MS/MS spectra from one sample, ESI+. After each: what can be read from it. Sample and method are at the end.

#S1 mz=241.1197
134.0973, int 100 "C9H12N+ loss of C2H5NO4" / 135.0982, int 16 /
84.0801, int 14 "C5H10N+ loss of C6H7NO4" / 119.0743, int 9 /
132.0753, int 5 / 117.0697, int 5 "C9H9+ loss of C2H8N2O4" /
80.0488, int 4 "C5H6N+ loss of C6H11NO4" / 106.0655, int 4 "C7H8N+ loss of C4H9NO4"
Interpretation: Tentative composition C11H17N2O4+. This scan alone may not settle the call. Retention 83 s.

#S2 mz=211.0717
165.0661, int 100 "C8H9N2O2+ loss of CH2O2" / 150.0428, int 18 "C7H6N2O2+•" /
170.0811, int 17 / 109.0531, int 13 "C6H7NO+•" /
138.0550, int 10 "C7H8NO2+ loss of C2H3NO2" / 137.0719, int 8 "C7H9N2O+ loss of C2H2O3" /
166.0686, int 7 / 146.0592, int 7 /
211.0716, int 7 "C9H11N2O4+ (precursor)" / 108.0448, int 6 "C6H6NO+ loss of C3H5NO3" /
126.0553, int 4 "C6H8NO2+ loss of C3H3NO2"
Interpretation: Ion C9H11N2O4+, likely [M+H]+ of C9H10N2O4; structure open. Likely class: Carboxylic acids and derivatives. Retention 29 s.
Candidates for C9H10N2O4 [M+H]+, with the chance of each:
2-[(1-methyl-6-oxopyridine-3-carbonyl)amino]acetic acid, Cn1cc(C(=O)NCC(=O)O)ccc1=O, p=24%
none of these, p=76%

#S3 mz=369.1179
177.0551, int 100 "C10H9O3+ loss of C7H12O6" / 149.0598, int 15 "C9H9O2+" /
163.0386, int 15 "C9H7O3+" / 145.0282, int 10 "C9H5O2+" /
178.0615, int 7 / 117.0347, int 5
Interpretation: [M+H]+ of C17H20O9; best candidate, uncertain: 3-O-Feruloylquinic acid, COc1cc(C=CC(=O)OC2CC(O)(C(=O)O)CC(O)C2O)ccc1O. Retention 181 s.
Candidates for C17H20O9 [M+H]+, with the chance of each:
3-O-Feruloylquinic acid, COc1cc(C=CC(=O)OC2CC(O)(C(=O)O)CC(O)C2O)ccc1O, p=68%
COc1ccc(C=CC(=O)OC2CC(O)(C(=O)O)CC(O)C2O)cc1O, p=8%
4-Feruloylquinic acid, COc1cc(C=CC(=O)OC2C(O)CC(O)(C(=O)O)CC2O)ccc1O, p=4%
none of these, p=20%

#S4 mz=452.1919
276.1601, int 100 "C16H22NO3+ loss of C6H8O6" / 86.0966, int 15 "C5H12N+" /
277.1635, int 15 / 278.1741, int 11 /
112.0759, int 11 "C6H10NO+" / 149.0593, int 8 "C9H9O2+"
Interpretation: Ion C22H30NO9+, likely [M+H]+ of C22H29NO9; structure open. Likely class: Organooxygen compounds. Retention 228 s.

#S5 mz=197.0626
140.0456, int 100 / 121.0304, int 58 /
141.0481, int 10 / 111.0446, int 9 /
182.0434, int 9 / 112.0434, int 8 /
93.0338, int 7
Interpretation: By mass alone: 111.0446 C6H7O2+, 93.0338 C6H5O+. Retention 49 s.

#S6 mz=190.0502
162.0549, int 100 "C9H8NO2+ loss of CO" / 144.0447, int 33 "C9H6NO+ loss of CH2O2" /
116.0492, int 27 "C8H6N+ loss of C2H2O3" / 89.0393, int 15 "C7H5+ loss of C3H3NO3" /
163.0584, int 12 / 145.0500, int 5
Interpretation: [M+H]+ of C10H7NO3, probably Kynurenic acid, O=C(O)c1cc(=O)c2ccccc2[nH]1. Likely class: Quinolines and derivatives. Retention 78 s.
Candidates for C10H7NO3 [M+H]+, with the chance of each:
Kynurenic acid, O=C(O)c1cc(=O)c2ccccc2[nH]1, p=79%
8-hydroxy-2-quinolinecarboxylic acid, O=C(O)c1ccc2cccc(O)c2n1, p=5%
none of these, p=16%

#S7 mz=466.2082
288.1599, int 100 "C17H22NO3+ loss of C6H10O6" / 203.0703, int 85 "C12H11O3+" /
289.1637, int 23 / 137.0598, int 14 "C8H9O2+" /
204.0747, int 11 / 290.1716, int 5 /
171.0439, int 4 "C11H7O2+"
Interpretation: Ion C23H32NO9+, likely [M+H]+ of C23H31NO9; structure open. This scan alone may not settle the call. Retention 239 s.
Candidates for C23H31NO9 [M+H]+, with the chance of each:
COc1cc(CCC=CC(=O)N2CCCCC2)ccc1OC1OC(C(=O)O)C(O)C(O)C1O (in silico), p=15%
none of these, p=85%

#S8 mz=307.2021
122.0969, int 100 "C8H12N+ loss of C9H15NO3" / 182.1178, int 90 "C10H16NO2+ loss of C7H11NO" /
164.1064, int 14 "C10H14NO+ loss of C7H13NO2" / 247.1814, int 14 "C15H23N2O+ loss of C2H4O2" /
83.0873, int 9 / 123.0996, int 9 /
183.1217, int 8 / 180.1033, int 7 /
126.0896, int 7 / 136.1107, int 6
Interpretation: Tentative composition C17H27N2O3+. Retention 259 s.

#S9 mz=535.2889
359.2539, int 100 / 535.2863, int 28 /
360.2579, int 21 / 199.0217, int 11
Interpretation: Composition C27H44NaO9+; not identified further. This ion alone may not settle the call. Retention 283 s.

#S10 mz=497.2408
257.1909, int 100 "C18H25O+" / 285.1861, int 53 "C19H25O2+" /
239.1812, int 35 / 303.1956, int 29 "C19H27O3+ loss of C6H10O7" /
199.1490, int 28 "C15H19+" / 227.1441, int 28 "C16H19O+" /
258.1949, int 23 / 159.1177, int 13 "C12H15+" /
286.1903, int 12 / 229.1931, int 10 /
197.1339, int 9 / 245.1539, int 8 "C16H21O2+" /
320.1259, int 7 / 259.1950, int 6 /
240.1827, int 6 / 267.1772, int 6 /
221.0044, int 6 / 157.1013, int 5 "C12H13+" /
228.1474, int 5 / 200.1494, int 5 /
161.1354, int 5 / 145.0993, int 4 /
211.1483, int 4 "C16H19+" / 141.0199, int 4 /
143.0863, int 4 "C11H11+"
Interpretation: Ion C25H37O10+, likely [M+H]+ of C25H36O10; structure open. Retention 228 s.

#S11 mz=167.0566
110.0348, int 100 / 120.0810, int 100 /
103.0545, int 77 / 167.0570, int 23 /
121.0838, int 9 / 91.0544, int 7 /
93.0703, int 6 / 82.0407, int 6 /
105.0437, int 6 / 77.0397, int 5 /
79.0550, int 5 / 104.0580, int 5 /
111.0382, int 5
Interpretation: [M+H]+ of C6H6N4O2, probably 1-Methylxanthine, Cn1c(=O)[nH]c2nc[nH]c2c1=O. Some main peaks are unassigned, so the spectrum may be mixed. Retention 28 s.

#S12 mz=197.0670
121.0306, int 100 / 140.0455, int 93 "C5H6N3O2+ loss of C2H3NO" /
111.0441, int 19 / 197.0675, int 17 "C7H9N4O3+ (precursor)" /
93.0336, int 13 / 182.0430, int 8 /
141.0474, int 5 / 112.0469, int 5 /
65.0389, int 4 "C5H5+ loss of C2H4N4O3"
Interpretation: [M+H]+ of C7H8N4O3; best candidate, uncertain: 1,7-dimethyluric acid, Cn1c(=O)[nH]c2[nH]c(=O)n(C)c2c1=O. Likely class: Imidazopyrimidines. Retention 50 s.
Candidates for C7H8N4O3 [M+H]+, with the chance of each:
1,7-dimethyluric acid, Cn1c(=O)[nH]c2[nH]c(=O)n(C)c2c1=O, p=63%
1,3-dimethyluric acid, Cn1c(=O)c2[nH]c(=O)[nH]c2n(C)c1=O, p=4%
none of these, p=33%

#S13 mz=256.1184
85.0288, int 100 "C4H5O2+ loss of C8H13NO3" / 95.0128, int 24 "C5H3O2+ loss of C7H15NO3" /
144.1025, int 11 "C7H14NO2+ loss of C5H4O3" / 113.0224, int 8 /
166.0870, int 7 "C9H12NO2+ loss of C3H6O3" / 256.1219, int 6 /
197.0433, int 6 / 121.0746, int 4 /
150.0899, int 4
Interpretation: [M+H]+ of C12H17NO5; best candidate, uncertain: 2-furoylcarnitine, C[N+](C)(C)CC(CC(=O)[O-])OC(=O)c1ccco1. Retention 32 s.
Candidates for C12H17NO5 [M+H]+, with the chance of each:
2-furoylcarnitine, C[N+](C)(C)CC(CC(=O)[O-])OC(=O)c1ccco1, p=62%
none of these, p=38%

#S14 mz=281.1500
148.1125, int 100 "C10H14N+ loss of C4H7NO4" / 211.1441, int 22 "C11H19N2O2+ loss of C3H2O2" /
134.0965, int 21 "C9H12N+ loss of C5H9NO4" / 175.1224, int 15 "C11H15N2+ loss of C3H6O4" /
149.1149, int 11 / 253.1582, int 10 /
176.1084, int 10 / 166.1221, int 10 "C10H16NO+ loss of C4H5NO3" /
84.0809, int 9 "C5H10N+ loss of C9H11NO4" / 133.0891, int 8 /
130.0852, int 6 / 135.0990, int 5
Interpretation: Ion C14H21N2O4+, likely [M+H]+ of C14H20N2O4; structure open. Retention 215 s.
Candidates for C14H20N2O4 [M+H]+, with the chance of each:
CC(=O)NC(CCCCn1c(C)ccc1C=O)C(=O)O (in silico), p=17%
none of these, p=83%

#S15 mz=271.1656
130.0510, int 100 "C5H8NO3+ loss of C8H15NO" / 84.0454, int 32 "C4H6NO+ loss of C9H17NO3" /
147.0776, int 13 "C5H11N2O3+ loss of C8H12O" / 129.0668, int 12 "C5H9N2O2+ loss of C8H14O2" /
125.0960, int 7 "C8H13O+ loss of C5H10N2O3" / 83.0826, int 5 /
168.9459, int 5
Interpretation: Ion C13H23N2O4+, likely [M+H]+ of C13H22N2O4; structure open. Likely class: Carboxylic acids and derivatives. This ion alone may not settle the call. Retention 207 s.

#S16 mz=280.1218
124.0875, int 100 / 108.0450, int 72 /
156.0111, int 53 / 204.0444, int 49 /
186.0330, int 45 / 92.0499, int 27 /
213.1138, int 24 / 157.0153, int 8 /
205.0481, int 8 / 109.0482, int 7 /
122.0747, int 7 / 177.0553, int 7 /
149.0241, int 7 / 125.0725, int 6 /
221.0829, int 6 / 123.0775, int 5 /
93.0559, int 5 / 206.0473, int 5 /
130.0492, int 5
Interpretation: Composition C11H22NO5S+; not identified further. This scan alone may not settle the call. Retention 154 s.

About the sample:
Source: Homo sapiens
MS platform: maXis
Study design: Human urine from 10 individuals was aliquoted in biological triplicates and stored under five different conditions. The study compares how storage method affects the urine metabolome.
Material: urine
Treatment: storage in freezer for 1 month
Project: Urine Storage Study 5.16.22
Keywords: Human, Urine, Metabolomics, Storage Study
